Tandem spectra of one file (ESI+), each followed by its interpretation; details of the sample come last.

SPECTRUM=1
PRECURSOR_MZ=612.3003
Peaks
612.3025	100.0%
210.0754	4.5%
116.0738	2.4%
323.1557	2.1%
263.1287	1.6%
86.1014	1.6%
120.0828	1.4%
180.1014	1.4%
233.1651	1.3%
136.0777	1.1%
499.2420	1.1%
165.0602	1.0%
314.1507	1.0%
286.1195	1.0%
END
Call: Formula: undetermined. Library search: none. Retention 4.4 min.

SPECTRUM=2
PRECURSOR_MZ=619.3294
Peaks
250.1071	100.0% C13H16NO4+
206.1172	62.7% C12H16NO2+
540.0074	49.0%
363.1865	47.6% C14H27N4O7+
277.1881	35.6% C11H25N4O4+
472.2835	21.7% C26H38N3O5+
454.2655	19.8%
391.1924	19.5%
466.2305	18.3% C23H34N2O8+•
373.1685	15.6%
477.9871	15.5%
251.1122	14.5%
455.2655	12.5%
558.0191	11.2%
END
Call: Tentative composition C31H47N4O9+. Estimated probability 0.54. Retention 4.4 min.

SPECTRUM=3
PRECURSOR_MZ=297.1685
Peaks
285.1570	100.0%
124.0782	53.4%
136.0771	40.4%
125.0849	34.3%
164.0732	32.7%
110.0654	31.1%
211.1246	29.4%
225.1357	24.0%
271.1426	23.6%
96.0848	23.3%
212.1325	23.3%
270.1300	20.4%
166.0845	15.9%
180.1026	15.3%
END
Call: Small ions: 136.0771 C8H10NO+. Formula: undetermined. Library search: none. Retention 4.5 min.

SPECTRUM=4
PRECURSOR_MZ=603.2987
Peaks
313.1737	100.0%
314.1787	33.5%
200.0960	25.7% C12H12N2O+•
263.1422	21.5%
227.1008	19.4%
341.1729	19.4%
137.0592	13.7% C8H9O2+
120.0870	10.5%
195.0697	7.8%
228.0906	7.3%
201.1004	7.3%
323.1549	6.7%
342.1653	6.4% C15H24N3O6+
295.1652	6.2% C15H23N2O4+
END
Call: Likely formula C30H42N4O9 ([M+H]+, ion C30H43N4O9+). A better scan would help confirm this. Estimated probability 0.87. Retention 4.5 min.

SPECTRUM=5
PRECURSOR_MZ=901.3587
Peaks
901.3631	100.0% C48H54N4NaO12+ (precursor)
177.0588	5.0%
899.3441	5.0%
267.1703	2.3%
463.1850	1.9%
244.1261	1.8% C8H19N3NaO4+
303.1708	1.8%
898.3339	1.8%
363.1445	1.6%
560.2612	1.6%
435.2343	1.6%
147.0461	1.4%
137.0639	1.4%
508.2843	1.4%
END
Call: Tentative composition C48H54N4NaO12+. This ion alone may not settle the call. Estimated probability 0.72. Retention 4.6 min.

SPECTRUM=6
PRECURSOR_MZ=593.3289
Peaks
344.1683	100.0% C14H24N4O6+•
343.1614	62.0% C14H23N4O6+
593.3327	31.4% C33H45N4O6+ (precursor)
345.1776	28.7% C14H25N4O6+
470.2578	27.8%
469.2625	18.7%
468.2377	18.7% C27H34NO6+
180.1017	16.7% C10H14NO2+
591.3129	15.6%
303.1238	10.2%
144.0851	10.0%
460.2375	9.4% C31H30N3O+
205.1156	9.3%
335.2373	8.3% C24H31O+
END
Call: Likely formula C33H44N4O6 ([M+H]+, ion C33H45N4O6+). Likely class: Tetrapyrroles and derivatives. Estimated probability 0.89. Retention 4.7 min.
Ranked candidates for C33H44N4O6 [M+H]+: Urobilinogen, CCC1=C(C)C(Cc2[nH]c(Cc3[nH]c(CC4NC(=O)C(C)=C4CC)c(C)c3CCC(=O)O)c(CCC(=O)O)c2C)NC1=O (0.47); other (0.53)

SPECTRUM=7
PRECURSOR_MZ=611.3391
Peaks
180.1031	100.0% C10H14NO2+
468.2464	60.3% C26H34N3O5+
204.1017	42.1% C12H14NO2+
177.0557	33.1% C10H9O3+
303.1672	28.2% C12H23N4O5+
147.0448	26.9% C9H7O2+
181.1070	14.0%
450.2356	12.9% C23H34N2O7+•
469.2480	10.6%
322.2115	10.4% C17H28N3O3+
275.1712	9.4% C11H23N4O4+
292.1960	8.3%
304.1732	7.4%
124.0795	5.7%
END
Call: Likely formula C33H46N4O7 ([M+H]+, ion C33H47N4O7+). A better scan would help confirm this. Estimated probability 0.71. Retention 4.7 min.

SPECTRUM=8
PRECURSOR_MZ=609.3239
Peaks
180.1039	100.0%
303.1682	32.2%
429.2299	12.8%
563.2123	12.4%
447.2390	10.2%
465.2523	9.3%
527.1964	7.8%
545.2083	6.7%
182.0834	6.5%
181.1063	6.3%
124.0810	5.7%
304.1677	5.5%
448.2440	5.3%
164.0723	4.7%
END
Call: Tentative composition C33H45N4O7+. A better scan would help confirm this. Much of the strong signal is not assigned to this ion. Retention 4.8 min.

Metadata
Organism: Mus musculus
MS platform: maXis 4G
Extract: methanol-water (7:3)
Treatment: phenylalanocholic, leucocholic and tyrosocholic acid gavage
Material: feces
Time: time point 2
Dataset: Bile acids gavage experiment
Accession: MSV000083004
